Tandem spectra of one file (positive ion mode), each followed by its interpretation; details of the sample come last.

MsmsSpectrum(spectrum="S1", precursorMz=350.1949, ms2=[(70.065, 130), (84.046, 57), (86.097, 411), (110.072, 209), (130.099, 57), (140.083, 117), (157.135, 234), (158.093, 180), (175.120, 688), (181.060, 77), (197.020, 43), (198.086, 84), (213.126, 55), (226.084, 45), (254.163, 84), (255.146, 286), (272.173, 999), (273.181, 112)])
By mass alone: 157.135 C8H17N2O+, 86.097 C5H12N+, 84.046 C4H6NO+, 70.065 C4H8N+. Eluted at 2.2 min.

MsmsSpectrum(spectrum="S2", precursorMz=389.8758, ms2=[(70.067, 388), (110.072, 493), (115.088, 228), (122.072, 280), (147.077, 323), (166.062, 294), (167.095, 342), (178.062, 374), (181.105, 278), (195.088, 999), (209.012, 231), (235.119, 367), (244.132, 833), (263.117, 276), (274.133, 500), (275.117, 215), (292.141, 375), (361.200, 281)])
By mass alone: 115.088 C5H11N2O+. Eluted at 2.2 min.

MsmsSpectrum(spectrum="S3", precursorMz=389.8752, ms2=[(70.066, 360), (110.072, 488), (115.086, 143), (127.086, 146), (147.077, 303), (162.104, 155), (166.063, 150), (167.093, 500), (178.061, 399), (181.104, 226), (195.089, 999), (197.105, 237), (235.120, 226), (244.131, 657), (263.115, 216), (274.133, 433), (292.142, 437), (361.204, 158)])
By mass alone: 115.086 C5H11N2O+, 70.066 C4H8N+. Eluted at 2.2 min.

MsmsSpectrum(spectrum="S4", precursorMz=259.1440, ms2=[(70.066, 237, "C4H8N+"), (84.081, 260, "C5H10N+"), (110.072, 107), (115.055, 307, "C9H7+"), (117.058, 202), (130.066, 536, "C9H8N+"), (130.086, 188, "C6H12NO2+"), (132.081, 951, "C9H10N+"), (133.084, 105), (142.066, 310, "C10H8N+"), (147.113, 173), (156.082, 96), (157.098, 89, "C7H13N2O2+"), (159.093, 904, "C10H11N2+"), (160.093, 81), (170.061, 999, "C11H8NO+ (loss of C4H11NO)"), (187.088, 116, "C11H11N2O+ (loss of C4H8O)"), (244.167, 117)])
Best ion formula, uncertain: C15H19N2O2+. The call may need more than this one scan. Eluted at 2.2 min.

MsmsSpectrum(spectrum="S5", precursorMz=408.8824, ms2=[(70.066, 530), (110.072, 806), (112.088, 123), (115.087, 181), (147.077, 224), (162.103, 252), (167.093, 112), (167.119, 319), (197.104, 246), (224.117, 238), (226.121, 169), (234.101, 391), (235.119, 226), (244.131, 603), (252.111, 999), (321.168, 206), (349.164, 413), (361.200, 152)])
By mass alone: 167.119 C9H15N2O+, 115.087 C5H11N2O+, 70.066 C4H8N+. Eluted at 2.3 min.

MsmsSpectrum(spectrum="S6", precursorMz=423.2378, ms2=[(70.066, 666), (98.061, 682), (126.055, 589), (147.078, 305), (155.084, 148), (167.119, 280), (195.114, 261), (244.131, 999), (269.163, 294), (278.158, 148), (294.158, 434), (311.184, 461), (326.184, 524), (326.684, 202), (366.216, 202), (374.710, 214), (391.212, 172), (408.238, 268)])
Candidate ion formulas, none certain: C24H31N4O3+ (81% of fragment height). Mass differences fit CH4O to 391.212. By mass alone: 167.119 C9H15N2O+, 70.066 C4H8N+. Eluted at 2.3 min.

MsmsSpectrum(spectrum="S7", precursorMz=295.1671, ms2=[(70.065, 79, "C4H8N+"), (84.082, 32), (86.097, 999, "C5H12N+"), (87.099, 43), (91.053, 33), (110.072, 184), (119.050, 119, "C8H7O+"), (120.082, 67, "C8H10N+"), (123.044, 183, "C7H7O2+"), (127.086, 34), (129.103, 53, "C6H13N2O+"), (136.076, 838, "C8H10NO+"), (137.081, 63), (147.044, 118, "C9H7O2+"), (165.056, 501, "C9H9O3+"), (182.083, 233)])
[M+H]+ of C15H22N2O4; a weak lead is H-Leu-Tyr-OH, CC(C)CC(N)C(=O)NC(Cc1ccc(O)cc1)C(=O)O or something close to it. Likely class: Carboxylic acids and derivatives. Eluted at 2.3 min.
Candidates for C15H22N2O4 [M+H]+, with the chance of each: H-Leu-Tyr-OH, CC(C)CC(N)C(=O)NC(Cc1ccc(O)cc1)C(=O)O: 0.57 | Ile-Tyr, CCC(C)C(N)C(=O)NC(Cc1ccc(O)cc1)C(=O)O: 0.09 | something else: 0.34

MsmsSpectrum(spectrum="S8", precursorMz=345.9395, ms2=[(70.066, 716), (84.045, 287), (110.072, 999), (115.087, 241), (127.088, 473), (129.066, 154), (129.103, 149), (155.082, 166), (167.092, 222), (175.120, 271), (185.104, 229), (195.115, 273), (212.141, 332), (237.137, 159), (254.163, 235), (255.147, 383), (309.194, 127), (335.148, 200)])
By mass alone: 129.103 C6H13N2O+, 127.088 C6H11N2O+, 115.087 C5H11N2O+, 84.045 C4H6NO+, 70.066 C4H8N+. Eluted at 2.3 min.

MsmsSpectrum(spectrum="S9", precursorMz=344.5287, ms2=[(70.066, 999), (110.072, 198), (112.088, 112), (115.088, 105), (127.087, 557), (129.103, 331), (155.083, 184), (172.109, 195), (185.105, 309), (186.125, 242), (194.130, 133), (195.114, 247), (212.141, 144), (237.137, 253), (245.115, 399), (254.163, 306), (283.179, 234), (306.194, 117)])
By mass alone: 129.103 C6H13N2O+, 127.087 C6H11N2O+, 115.088 C5H11N2O+, 70.066 C4H8N+. Eluted at 2.3 min.

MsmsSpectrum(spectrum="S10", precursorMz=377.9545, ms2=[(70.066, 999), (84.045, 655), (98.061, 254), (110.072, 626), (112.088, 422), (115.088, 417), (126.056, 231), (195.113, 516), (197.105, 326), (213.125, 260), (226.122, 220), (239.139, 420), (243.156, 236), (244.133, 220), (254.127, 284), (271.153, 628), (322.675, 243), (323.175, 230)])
By mass alone: 115.088 C5H11N2O+, 98.061 C5H8NO+, 84.045 C4H6NO+, 70.066 C4H8N+. Eluted at 2.3 min.

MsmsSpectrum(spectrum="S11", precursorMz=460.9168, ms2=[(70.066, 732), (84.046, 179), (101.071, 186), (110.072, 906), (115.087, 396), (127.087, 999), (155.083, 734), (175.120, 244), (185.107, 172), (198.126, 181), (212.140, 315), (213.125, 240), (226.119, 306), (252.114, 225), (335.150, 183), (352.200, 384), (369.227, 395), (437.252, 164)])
By mass alone: 127.087 C6H11N2O+, 115.087 C5H11N2O+, 101.071 C4H9N2O+, 70.066 C4H8N+. Eluted at 2.4 min.

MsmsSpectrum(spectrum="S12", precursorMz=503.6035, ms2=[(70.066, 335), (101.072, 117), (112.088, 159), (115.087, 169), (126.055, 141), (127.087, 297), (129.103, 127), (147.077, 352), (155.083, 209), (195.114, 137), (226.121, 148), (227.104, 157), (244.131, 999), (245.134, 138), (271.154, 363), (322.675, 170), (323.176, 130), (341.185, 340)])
By mass alone: 129.103 C6H13N2O+, 127.087 C6H11N2O+, 115.087 C5H11N2O+, 101.072 C4H9N2O+, 70.066 C4H8N+. Eluted at 2.4 min.

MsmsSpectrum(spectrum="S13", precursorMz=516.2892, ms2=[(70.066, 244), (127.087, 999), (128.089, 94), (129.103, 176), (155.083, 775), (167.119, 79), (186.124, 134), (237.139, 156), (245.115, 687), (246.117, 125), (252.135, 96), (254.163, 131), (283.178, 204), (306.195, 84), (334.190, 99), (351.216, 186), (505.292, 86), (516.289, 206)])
By mass alone: 129.103 C6H13N2O+, 70.066 C4H8N+. Eluted at 2.4 min.

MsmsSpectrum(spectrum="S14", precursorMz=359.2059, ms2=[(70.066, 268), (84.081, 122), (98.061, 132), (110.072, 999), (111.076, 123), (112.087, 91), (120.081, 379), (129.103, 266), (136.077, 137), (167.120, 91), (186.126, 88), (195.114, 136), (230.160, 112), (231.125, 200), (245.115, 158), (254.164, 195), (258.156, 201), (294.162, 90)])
By mass alone: 136.077 C8H10NO+, 129.103 C6H13N2O+, 120.081 C8H10N+, 84.081 C5H10N+, 70.066 C4H8N+. Eluted at 2.4 min.

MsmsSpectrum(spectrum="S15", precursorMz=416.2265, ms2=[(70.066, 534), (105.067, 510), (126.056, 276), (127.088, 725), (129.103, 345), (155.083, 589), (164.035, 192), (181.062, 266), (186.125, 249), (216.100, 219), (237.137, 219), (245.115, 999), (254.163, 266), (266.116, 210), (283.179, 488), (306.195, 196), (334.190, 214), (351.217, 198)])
By mass alone: 129.103 C6H13N2O+, 127.088 C6H11N2O+, 126.056 C6H8NO2+, 70.066 C4H8N+. Eluted at 2.4 min.

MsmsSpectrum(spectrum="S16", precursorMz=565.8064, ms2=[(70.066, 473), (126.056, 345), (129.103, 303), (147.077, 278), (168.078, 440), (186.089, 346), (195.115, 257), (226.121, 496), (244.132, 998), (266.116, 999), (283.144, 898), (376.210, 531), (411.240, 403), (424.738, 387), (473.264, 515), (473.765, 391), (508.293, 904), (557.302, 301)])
By mass alone: 129.103 C6H13N2O+, 126.056 C6H8NO2+, 70.066 C4H8N+. Eluted at 2.4 min.

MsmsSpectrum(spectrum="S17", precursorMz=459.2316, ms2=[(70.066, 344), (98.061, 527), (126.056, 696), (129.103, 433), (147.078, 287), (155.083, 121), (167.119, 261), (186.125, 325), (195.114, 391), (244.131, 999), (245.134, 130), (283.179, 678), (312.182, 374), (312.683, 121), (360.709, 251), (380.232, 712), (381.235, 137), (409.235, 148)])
By mass alone: 129.103 C6H13N2O+, 126.056 C6H8NO2+, 98.061 C5H8NO+, 70.066 C4H8N+. Eluted at 2.4 min.

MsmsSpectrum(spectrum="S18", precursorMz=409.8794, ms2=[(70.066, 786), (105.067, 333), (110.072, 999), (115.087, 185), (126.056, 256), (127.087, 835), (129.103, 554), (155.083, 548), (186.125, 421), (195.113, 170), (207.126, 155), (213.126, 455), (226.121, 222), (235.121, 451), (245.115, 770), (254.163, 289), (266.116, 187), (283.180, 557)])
By mass alone: 129.103 C6H13N2O+, 127.087 C6H11N2O+, 126.056 C6H8NO2+, 115.087 C5H11N2O+, 70.066 C4H8N+. Eluted at 2.5 min.

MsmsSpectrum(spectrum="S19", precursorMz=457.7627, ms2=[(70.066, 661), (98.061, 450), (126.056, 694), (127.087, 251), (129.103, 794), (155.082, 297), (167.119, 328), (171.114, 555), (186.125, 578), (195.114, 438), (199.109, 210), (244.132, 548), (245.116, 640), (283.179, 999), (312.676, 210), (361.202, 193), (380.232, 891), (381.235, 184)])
By mass alone: 129.103 C6H13N2O+, 98.061 C5H8NO+, 70.066 C4H8N+. Eluted at 2.5 min.

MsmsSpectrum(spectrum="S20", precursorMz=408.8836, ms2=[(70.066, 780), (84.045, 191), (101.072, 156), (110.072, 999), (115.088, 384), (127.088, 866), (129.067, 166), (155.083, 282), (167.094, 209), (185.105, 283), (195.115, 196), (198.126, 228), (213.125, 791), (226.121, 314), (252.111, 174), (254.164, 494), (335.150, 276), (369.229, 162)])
By mass alone: 127.088 C6H11N2O+, 115.088 C5H11N2O+, 101.072 C4H9N2O+, 84.045 C4H6NO+, 70.066 C4H8N+. Eluted at 2.5 min.

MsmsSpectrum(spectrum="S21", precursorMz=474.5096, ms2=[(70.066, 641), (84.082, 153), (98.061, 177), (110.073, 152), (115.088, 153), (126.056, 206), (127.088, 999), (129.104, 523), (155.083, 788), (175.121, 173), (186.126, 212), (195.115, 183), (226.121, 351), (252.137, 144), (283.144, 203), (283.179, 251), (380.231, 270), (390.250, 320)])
By mass alone: 127.088 C6H11N2O+, 115.088 C5H11N2O+, 98.061 C5H8NO+, 70.066 C4H8N+. Eluted at 2.5 min.

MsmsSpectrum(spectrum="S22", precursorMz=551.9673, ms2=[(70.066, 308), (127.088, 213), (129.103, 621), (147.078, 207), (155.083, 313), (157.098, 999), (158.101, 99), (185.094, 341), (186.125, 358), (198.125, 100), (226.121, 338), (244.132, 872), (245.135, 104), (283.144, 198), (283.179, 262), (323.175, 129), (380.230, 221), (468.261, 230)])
By mass alone: 127.088 C6H11N2O+, 70.066 C4H8N+. Eluted at 2.5 min.

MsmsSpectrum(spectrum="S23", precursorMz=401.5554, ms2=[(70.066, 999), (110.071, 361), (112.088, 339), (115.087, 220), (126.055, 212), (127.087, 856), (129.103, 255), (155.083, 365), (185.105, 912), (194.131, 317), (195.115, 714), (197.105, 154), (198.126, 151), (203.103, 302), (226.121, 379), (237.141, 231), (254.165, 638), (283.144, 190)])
By mass alone: 129.103 C6H13N2O+, 127.087 C6H11N2O+, 115.087 C5H11N2O+, 70.066 C4H8N+. Eluted at 2.5 min.

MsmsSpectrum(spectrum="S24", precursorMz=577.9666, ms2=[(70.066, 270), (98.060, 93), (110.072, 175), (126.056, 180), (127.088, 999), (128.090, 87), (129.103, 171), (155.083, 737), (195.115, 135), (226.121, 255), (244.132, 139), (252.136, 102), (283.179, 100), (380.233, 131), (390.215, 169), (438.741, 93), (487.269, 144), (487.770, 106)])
By mass alone: 129.103 C6H13N2O+, 127.088 C6H11N2O+, 70.066 C4H8N+. Eluted at 2.6 min.

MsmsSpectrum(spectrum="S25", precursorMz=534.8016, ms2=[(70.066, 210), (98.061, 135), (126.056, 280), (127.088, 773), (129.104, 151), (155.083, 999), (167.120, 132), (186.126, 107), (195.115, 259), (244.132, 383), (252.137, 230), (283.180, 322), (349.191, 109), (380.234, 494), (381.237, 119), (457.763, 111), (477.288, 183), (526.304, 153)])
By mass alone: 98.061 C5H8NO+, 70.066 C4H8N+. Eluted at 2.6 min.

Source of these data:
Organism: Homo sapiens
MS platform: maXis
Preparation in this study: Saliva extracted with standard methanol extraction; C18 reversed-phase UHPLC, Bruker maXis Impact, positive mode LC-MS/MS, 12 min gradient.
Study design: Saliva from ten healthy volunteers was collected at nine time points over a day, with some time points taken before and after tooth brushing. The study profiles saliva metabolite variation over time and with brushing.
Material: saliva
Time: time point 5
Extract: methanol
Dataset: SEED - Saliva Metabolomics
MassIVE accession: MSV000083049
